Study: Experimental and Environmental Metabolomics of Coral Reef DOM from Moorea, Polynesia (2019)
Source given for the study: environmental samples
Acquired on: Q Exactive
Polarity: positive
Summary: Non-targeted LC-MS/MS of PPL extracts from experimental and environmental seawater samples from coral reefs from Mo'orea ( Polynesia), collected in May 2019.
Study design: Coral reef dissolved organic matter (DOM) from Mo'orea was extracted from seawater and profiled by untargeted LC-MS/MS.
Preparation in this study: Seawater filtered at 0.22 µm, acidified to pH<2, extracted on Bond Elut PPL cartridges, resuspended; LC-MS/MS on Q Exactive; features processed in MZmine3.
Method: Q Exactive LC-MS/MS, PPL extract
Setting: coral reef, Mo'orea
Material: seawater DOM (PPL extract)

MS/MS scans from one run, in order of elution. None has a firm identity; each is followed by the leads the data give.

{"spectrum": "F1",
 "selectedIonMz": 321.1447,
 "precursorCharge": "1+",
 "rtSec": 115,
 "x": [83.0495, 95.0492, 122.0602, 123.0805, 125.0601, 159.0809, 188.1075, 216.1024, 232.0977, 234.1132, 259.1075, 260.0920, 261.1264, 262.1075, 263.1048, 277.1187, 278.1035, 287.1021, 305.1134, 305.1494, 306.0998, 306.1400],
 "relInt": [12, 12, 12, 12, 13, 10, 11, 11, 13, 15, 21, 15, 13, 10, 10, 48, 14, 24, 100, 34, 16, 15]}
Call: Composition C16H21N2O5+; not identified further. A better scan would help confirm this. (p = 0.92).
Fragment ions: 305.1134 C15H17N2O5+ (CH4 lost) | 287.1021 C15H15N2O4+ (CH6O lost) | 278.1035 C14H16NO5+ (C2H5N lost) | 277.1187 C14H17N2O4+ (C2H4O lost) | 262.1075 C14H16NO4+ (C2H5NO lost) | 260.0920 C14H14NO4+ (C2H7NO lost) | 259.1075 C14H15N2O3+ (C2H6O2 lost) | 234.1132 C13H16NO3+ (C3H5NO2 lost) | 232.0977 C13H14NO3+ (C3H7NO2 lost) | 216.1024 C13H14NO2+ | 188.1075 C12H14NO+ | 159.0809 C11H11O+ | 125.0601 C7H9O2+ | 123.0805 C8H11O+ | 122.0602 C7H8NO+ | 95.0492 C6H7O+ | 83.0495 C5H7O+

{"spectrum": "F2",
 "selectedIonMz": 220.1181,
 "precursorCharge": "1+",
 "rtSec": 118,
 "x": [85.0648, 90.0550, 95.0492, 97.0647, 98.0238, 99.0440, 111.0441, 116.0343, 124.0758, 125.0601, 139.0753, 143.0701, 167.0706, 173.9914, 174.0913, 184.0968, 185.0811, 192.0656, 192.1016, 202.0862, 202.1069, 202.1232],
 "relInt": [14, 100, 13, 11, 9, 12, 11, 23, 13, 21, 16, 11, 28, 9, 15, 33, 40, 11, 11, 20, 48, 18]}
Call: [M+H]+ of C9H17NO5, probably pantothenic acid, CC(C)(CO)C(O)C(=O)NCCC(=O)O. (p = 0.79).
Fragment ions: 202.1069 C9H16NO4+ (H2O lost) | 185.0811 C9H13O4+ (H2O + NH3 lost) | 184.0968 C9H14NO3+ (2 H2O lost) | 167.0706 C9H11O3+ (2 H2O + NH3 lost) | 143.0701 C7H11O3+ (C2H7NO2 lost) | 139.0753 C8H11O2+ (CH7NO3 lost) | 125.0601 C7H9O2+ (C2H9NO3 lost) | 124.0758 C7H10NO+ (C2H8O4 lost) | 116.0343 C4H6NO3+ (piece *C(=O)NCCC(=O)O) | 111.0441 C6H7O2+ | 99.0440 C5H7O2+ | 98.0238 C4H4NO2+ | 97.0647 C6H9O+ | 95.0492 C6H7O+ | 90.0550 C3H8NO2+ | 85.0648 C5H9O+
Possible structures for C9H17NO5 [M+H]+ (probability): pantothenic acid, CC(C)(CO)C(O)C(=O)NCCC(=O)O 0.79 | 3-[(2,4-dihydroxy-4-methylpentanoyl)amino]propanoic acid, CC(C)(O)CC(O)C(=O)NCCC(=O)O 0.04 | 3-[(3,5-dihydroxy-3-methylpentanoyl)amino]propanoic acid, CC(O)(CCO)CC(=O)NCCC(=O)O 0.03 | other 0.14

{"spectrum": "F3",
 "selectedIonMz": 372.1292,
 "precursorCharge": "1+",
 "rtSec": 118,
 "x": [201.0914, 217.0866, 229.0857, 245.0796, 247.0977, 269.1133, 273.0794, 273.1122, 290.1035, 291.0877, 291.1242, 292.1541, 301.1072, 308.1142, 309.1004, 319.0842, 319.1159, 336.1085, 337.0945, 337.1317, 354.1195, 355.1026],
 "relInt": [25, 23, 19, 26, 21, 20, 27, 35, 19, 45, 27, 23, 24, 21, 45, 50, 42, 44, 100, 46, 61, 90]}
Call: Composition C16H22NO9+; not identified further.

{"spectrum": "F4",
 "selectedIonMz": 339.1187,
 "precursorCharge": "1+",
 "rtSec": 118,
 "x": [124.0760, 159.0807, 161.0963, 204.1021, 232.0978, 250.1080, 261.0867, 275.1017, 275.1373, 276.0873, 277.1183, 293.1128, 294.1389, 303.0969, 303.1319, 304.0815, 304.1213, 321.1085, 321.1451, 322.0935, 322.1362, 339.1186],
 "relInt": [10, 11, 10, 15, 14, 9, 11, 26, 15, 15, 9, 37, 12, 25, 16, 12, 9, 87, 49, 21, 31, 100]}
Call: C15H19N2O7+; most likely C15H18N2O7 as [M+H]+. No structure assigned. (p = 0.86).
Fragment ions: 339.1186 C15H19N2O7+ precursor | 321.1085 C15H17N2O6+ (H2O lost) | 304.0815 C15H14NO6+ (H2O + NH3 lost) | 303.0969 C15H15N2O5+ (2 H2O lost) | 293.1128 C14H17N2O5+ (CH2O2 lost) | 277.1183 C14H17N2O4+ (CH2O3 lost) | 276.0873 C14H14NO5+ (CH5NO2 lost) | 261.0867 C13H13N2O4+ (C2H6O3 lost) | 250.1080 C13H16NO4+ (C2H3NO3 lost) | 232.0978 C13H14NO3+ | 204.1021 C12H14NO2+ | 161.0963 C11H13O+ | 159.0807 C11H11O+ | 124.0760 C7H10NO+

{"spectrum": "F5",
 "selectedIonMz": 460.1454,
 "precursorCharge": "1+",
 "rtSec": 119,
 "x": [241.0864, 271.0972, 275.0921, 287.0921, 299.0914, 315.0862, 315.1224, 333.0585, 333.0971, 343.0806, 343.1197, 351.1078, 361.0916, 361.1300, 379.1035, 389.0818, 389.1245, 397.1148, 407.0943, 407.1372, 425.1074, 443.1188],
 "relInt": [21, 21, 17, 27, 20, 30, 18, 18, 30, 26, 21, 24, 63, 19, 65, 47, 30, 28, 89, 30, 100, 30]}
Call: C19H26NO12+; most likely C19H22O12 as [M+NH4]+. No structure assigned. A better scan would help confirm this. (p = 0.83).
Fragment ions: 443.1188 C19H23O12+ (NH3 lost) | 425.1074 C19H21O11+ (H2O + NH3 lost) | 379.1035 C18H19O9+ (CH7NO3 lost) | 361.0916 C18H17O8+ (CH9NO4 lost) | 351.1078 C17H19O8+ | 343.0806 C18H15O7+ | 333.0971 C17H17O7+ | 315.1224 C18H19O5+ | 315.0862 C17H15O6+ | 299.0914 C17H15O5+ | 287.0921 C16H15O5+ | 275.0921 C15H15O5+ | 271.0972 C16H15O4+ | 241.0864 C15H13O3+

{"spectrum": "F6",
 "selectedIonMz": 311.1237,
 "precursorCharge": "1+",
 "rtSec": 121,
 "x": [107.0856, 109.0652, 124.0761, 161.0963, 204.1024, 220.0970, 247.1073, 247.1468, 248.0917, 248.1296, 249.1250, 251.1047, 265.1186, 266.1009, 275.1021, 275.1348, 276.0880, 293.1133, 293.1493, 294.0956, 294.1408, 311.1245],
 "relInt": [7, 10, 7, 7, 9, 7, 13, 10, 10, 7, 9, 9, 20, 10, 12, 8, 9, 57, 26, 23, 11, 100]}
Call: C14H19N2O6+; most likely C14H18N2O6 as [M+H]+. No structure assigned. (p = 0.85).
Fragment ions: 311.1245 C14H19N2O6+ precursor | 293.1133 C14H17N2O5+ (H2O lost) | 275.1021 C14H15N2O4+ (2 H2O lost) | 265.1186 C13H17N2O4+ (CH2O2 lost) | 248.0917 C13H14NO4+ (CH5NO2 lost) | 247.1073 C13H15N2O3+ (CH2O2 + H2O lost) | 220.0970 C12H14NO3+ (C2H5NO3 lost) | 204.1024 C12H14NO2+ | 161.0963 C11H13O+ | 124.0761 C7H10NO+ | 109.0652 C7H9O+ | 107.0856 C8H11+

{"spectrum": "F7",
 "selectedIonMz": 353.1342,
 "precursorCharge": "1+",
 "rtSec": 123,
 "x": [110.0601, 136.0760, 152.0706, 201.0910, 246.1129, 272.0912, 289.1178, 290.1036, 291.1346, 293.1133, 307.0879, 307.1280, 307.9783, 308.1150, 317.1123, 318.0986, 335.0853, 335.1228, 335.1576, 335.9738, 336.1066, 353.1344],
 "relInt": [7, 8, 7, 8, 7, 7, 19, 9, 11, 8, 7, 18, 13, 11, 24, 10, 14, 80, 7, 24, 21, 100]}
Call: Best ion formula, uncertain: C16H21N2O7+.

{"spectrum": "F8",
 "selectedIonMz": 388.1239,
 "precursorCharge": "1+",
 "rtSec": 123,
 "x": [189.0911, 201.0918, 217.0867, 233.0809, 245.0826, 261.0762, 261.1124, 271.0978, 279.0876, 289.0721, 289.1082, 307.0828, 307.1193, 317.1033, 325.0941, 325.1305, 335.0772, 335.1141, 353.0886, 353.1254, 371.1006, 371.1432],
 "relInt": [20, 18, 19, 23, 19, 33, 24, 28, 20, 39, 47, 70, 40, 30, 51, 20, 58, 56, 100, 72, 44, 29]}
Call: C16H22NO10+; most likely C16H18O10 as [M+NH4]+. No structure assigned.

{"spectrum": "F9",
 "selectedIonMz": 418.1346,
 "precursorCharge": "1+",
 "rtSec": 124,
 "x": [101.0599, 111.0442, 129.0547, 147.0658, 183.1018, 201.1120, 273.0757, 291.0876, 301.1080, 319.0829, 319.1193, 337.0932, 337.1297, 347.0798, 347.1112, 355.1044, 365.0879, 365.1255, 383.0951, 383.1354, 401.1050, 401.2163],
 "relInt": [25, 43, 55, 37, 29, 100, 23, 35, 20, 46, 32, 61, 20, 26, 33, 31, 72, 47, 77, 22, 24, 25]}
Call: C17H24NO11+; most likely C17H20O11 as [M+NH4]+. No structure assigned.

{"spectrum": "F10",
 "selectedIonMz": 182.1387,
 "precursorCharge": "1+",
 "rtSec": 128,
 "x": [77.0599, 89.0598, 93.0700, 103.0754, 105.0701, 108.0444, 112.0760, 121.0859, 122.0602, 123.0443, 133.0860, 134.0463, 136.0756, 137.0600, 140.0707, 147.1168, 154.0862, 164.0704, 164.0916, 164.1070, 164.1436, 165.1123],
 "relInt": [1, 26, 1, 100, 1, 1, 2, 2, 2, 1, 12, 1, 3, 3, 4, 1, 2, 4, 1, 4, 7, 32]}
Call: [M+NH4]+ of C7H16O4, probably Triethylene glycol monomethyl ether, COCCOCCOCCO. Likely class: Organooxygen compounds. (p = 0.80).
Fragment ions: 165.1123 C7H17O4+ (NH3 lost) | 133.0860 C6H13O3+ (CH7NO lost) | 103.0754 C5H11O2+ (piece *CCOCCOC) | 89.0598 C4H9O2+ (C3H11NO2 lost)
Possible structures for C7H16O4 [M+NH4]+ (probability): Triethylene glycol monomethyl ether, COCCOCCOCCO 0.80 | other 0.20

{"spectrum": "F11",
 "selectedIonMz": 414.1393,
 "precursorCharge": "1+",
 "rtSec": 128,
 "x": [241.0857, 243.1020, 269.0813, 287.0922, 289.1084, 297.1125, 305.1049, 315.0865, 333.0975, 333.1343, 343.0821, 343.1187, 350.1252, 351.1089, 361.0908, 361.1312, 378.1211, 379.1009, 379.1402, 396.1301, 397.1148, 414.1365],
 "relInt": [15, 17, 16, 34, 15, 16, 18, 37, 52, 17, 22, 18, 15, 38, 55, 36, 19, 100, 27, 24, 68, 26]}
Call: Composition C18H24NO10+; not identified further.

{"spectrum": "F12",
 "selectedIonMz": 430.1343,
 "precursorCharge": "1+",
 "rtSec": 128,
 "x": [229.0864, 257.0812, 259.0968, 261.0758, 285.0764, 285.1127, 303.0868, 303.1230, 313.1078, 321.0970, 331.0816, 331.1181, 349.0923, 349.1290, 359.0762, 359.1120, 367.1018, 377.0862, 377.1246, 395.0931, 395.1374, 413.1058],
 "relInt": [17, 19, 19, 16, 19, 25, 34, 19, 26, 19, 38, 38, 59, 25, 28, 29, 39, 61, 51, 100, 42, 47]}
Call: C18H24NO11+; most likely C18H20O11 as [M+NH4]+. No structure assigned. (p = 0.94).
Fragment ions: 377.0862 C18H17O9+ (2 H2O + NH3 lost) | 367.1018 C17H19O9+ (CH5NO2 lost) | 359.0762 C18H15O8+ (H9NO3 lost) | 349.0923 C17H17O8+ (CH7NO3 lost) | 331.0816 C17H15O7+ (CH9NO4 lost) | 321.0970 C16H17O7+ | 303.1230 C17H19O5+ | 303.0868 C16H15O6+ | 285.1127 C17H17O4+ | 285.0764 C16H13O5+ | 261.0758 C14H13O5+ | 259.0968 C15H15O4+ | 257.0812 C15H13O4+ | 229.0864 C14H13O3+

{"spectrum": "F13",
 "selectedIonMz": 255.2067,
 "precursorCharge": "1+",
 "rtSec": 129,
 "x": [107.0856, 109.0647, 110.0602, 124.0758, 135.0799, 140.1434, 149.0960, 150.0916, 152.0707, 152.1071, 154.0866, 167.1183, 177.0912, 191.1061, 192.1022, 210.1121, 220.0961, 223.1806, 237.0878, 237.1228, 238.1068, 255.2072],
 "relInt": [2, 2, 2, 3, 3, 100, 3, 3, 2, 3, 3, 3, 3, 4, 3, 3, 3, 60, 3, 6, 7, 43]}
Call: Best ion formula, uncertain: C14H27N2O2+. (p = 0.72).
Fragment ions: 255.2072 C14H27N2O2+ precursor | 223.1806 C13H23N2O+ (CH4O lost) | 140.1434 C9H18N+

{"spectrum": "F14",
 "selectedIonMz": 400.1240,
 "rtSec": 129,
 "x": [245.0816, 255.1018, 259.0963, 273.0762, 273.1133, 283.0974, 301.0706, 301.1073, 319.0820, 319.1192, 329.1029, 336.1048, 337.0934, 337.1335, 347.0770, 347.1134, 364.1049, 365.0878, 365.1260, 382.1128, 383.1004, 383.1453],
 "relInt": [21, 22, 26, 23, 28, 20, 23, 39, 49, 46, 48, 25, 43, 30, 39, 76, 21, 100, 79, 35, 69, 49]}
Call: Best ion formula, uncertain: C17H22NO10+. (p = 0.85).
Fragment ions: 382.1128 C17H20NO9+ (H2O lost) | 365.0878 C17H17O9+ (H2O + NH3 lost) | 347.0770 C17H15O8+ (2 H2O + NH3 lost) | 336.1048 C13H20O10+• | 319.0820 C16H15O7+ (CH7NO3 lost) | 301.0706 C16H13O6+ (CH9NO4 lost) | 273.1133 C16H17O4+ | 273.0762 C15H13O5+ | 259.0963 C15H15O4+ | 255.1018 C16H15O3+ | 245.0816 C14H13O4+

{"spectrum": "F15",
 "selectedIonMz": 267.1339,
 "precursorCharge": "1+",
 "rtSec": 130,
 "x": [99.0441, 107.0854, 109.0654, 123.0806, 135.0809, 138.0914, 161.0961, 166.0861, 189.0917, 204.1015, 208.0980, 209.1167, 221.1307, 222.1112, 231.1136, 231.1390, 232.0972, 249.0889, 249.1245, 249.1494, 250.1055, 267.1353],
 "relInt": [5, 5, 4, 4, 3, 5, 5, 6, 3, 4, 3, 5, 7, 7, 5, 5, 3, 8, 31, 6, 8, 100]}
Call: Best ion formula, uncertain: C13H19N2O4+. (p = 0.89).
Fragment ions: 267.1353 C13H19N2O4+ precursor | 249.1245 C13H17N2O3+ (H2O lost) | 232.0972 C13H14NO3+ (H2O + NH3 lost) | 231.1136 C13H15N2O2+ (2 H2O lost) | 209.1167 C12H17O3+ (CH2N2O lost) | 208.0980 C11H14NO3+ (C2H5NO lost) | 204.1015 C12H14NO2+ (CH5NO2 lost) | 189.0917 C12H13O2+ (CH6N2O2 lost) | 166.0861 C9H12NO2+ | 161.0961 C11H13O+ | 138.0914 C8H12NO+ | 135.0809 C9H11O+ | 123.0806 C8H11O+ | 109.0654 C7H9O+ | 107.0854 C8H11+ | 99.0441 C5H7O2+

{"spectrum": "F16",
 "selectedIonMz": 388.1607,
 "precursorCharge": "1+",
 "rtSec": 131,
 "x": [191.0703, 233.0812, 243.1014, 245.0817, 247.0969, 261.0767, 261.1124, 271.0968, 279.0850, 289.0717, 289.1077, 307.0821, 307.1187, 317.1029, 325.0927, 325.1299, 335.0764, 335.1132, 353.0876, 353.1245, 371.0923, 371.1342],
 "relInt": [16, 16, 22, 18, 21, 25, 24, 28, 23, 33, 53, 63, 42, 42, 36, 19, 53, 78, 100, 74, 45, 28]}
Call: C17H26NO9+; most likely C17H22O9 as [M+NH4]+. No structure assigned. (p = 0.98).
Fragment ions: 371.1342 C17H23O9+ (NH3 lost) | 335.1132 C17H19O7+ (2 H2O + NH3 lost) | 325.0927 C15H17O8+ (C2H9NO lost) | 317.1029 C17H17O6+ (H9NO3 lost) | 307.1187 C16H19O6+ (CH7NO3 lost) | 307.0821 C15H15O7+ (C2H11NO2 lost) | 289.1077 C16H17O5+ (CH9NO4 lost) | 289.0717 C15H13O6+ (C2H13NO3 lost) | 271.0968 C16H15O4+ | 261.1124 C15H17O4+ | 261.0767 C14H13O5+ | 247.0969 C14H15O4+ | 245.0817 C14H13O4+ | 243.1014 C15H15O3+ | 191.0703 C11H11O3+

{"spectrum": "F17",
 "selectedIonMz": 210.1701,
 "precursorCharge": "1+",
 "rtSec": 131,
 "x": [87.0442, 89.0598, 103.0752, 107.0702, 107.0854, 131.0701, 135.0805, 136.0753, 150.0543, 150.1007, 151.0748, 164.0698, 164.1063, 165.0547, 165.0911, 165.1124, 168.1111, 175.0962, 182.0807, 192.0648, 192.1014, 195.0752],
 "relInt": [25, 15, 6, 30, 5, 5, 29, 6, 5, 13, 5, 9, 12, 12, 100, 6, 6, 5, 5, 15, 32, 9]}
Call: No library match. No confident formula. Low-mass fragments fit 165.1124 C7H17O4+, 107.0702 C4H11O3+.

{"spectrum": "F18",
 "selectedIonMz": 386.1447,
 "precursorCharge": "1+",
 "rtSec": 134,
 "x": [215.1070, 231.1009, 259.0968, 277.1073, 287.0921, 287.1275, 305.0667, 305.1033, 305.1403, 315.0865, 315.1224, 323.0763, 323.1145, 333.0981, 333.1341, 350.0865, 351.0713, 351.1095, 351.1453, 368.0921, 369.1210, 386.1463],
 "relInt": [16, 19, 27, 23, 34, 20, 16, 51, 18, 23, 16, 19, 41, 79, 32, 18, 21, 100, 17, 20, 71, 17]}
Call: C17H24NO9+; most likely C17H20O9 as [M+NH4]+. No structure assigned. A better scan would help confirm this. (p = 0.84).
Fragment ions: 386.1463 C17H24NO9+ precursor | 333.0981 C17H17O7+ (2 H2O + NH3 lost) | 323.0763 C15H15O8+ (C2H9NO lost) | 315.0865 C17H15O6+ (H9NO3 lost) | 305.0667 C15H13O7+ (C2H11NO2 lost) | 287.0921 C16H15O5+ (CH9NO4 lost) | 277.1073 C15H17O5+ | 259.0968 C15H15O4+ | 231.1009 C14H15O3+ | 215.1070 C14H15O2+

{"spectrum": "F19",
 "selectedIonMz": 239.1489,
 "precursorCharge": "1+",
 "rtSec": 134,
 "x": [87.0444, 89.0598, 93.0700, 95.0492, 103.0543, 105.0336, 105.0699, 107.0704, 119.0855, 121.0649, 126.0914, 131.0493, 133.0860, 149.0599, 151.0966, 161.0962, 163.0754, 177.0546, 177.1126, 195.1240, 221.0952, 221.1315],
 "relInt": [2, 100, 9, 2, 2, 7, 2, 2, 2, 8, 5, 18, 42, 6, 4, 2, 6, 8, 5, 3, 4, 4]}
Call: Tentatively pentaethylene glycol, OCCOCCOCCOCCOCCO or a related isomer (C10H22O6, [M+H]+). (p = 0.57).
Fragment ions: 177.1126 C8H17O4+ (C2H6O2 lost) | 151.0966 C6H15O4+ (C4H8O2 lost) | 133.0860 C6H13O3+ | 121.0649 C8H9O+ | 105.0336 C7H5O+ | 93.0700 C7H9+ | 89.0598 C4H9O2+
Possible structures for C10H22O6 [M+H]+ (probability): pentaethylene glycol, OCCOCCOCCOCCOCCO 0.43 | other 0.57

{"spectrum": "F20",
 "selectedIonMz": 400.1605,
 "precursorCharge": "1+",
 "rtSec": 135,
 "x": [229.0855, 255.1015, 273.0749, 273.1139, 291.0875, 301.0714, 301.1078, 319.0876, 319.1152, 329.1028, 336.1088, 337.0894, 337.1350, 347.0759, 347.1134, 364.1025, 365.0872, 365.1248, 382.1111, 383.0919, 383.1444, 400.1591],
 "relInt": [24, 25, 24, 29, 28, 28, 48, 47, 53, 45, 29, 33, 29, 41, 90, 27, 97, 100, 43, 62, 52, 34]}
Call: Composition C18H26NO9+; not identified further. A better scan would help confirm this.

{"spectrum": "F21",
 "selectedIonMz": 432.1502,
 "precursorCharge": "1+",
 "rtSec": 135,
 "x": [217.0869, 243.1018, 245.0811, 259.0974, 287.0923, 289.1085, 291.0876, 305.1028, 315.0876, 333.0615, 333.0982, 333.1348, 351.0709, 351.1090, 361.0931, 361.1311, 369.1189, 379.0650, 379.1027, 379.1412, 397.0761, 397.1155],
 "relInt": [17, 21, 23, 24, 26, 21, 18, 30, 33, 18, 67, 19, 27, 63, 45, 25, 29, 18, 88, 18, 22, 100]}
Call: C18H26NO11+; most likely C18H22O11 as [M+NH4]+. No structure assigned.

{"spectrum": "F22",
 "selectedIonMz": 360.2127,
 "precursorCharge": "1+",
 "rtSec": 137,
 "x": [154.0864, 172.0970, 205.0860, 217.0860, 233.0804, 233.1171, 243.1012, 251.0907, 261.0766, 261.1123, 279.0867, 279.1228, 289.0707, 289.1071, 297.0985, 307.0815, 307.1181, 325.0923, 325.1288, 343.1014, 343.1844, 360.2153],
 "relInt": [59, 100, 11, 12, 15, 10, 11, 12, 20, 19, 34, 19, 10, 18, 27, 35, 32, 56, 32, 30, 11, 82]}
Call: Best ion formula, uncertain: C16H30N3O6+.
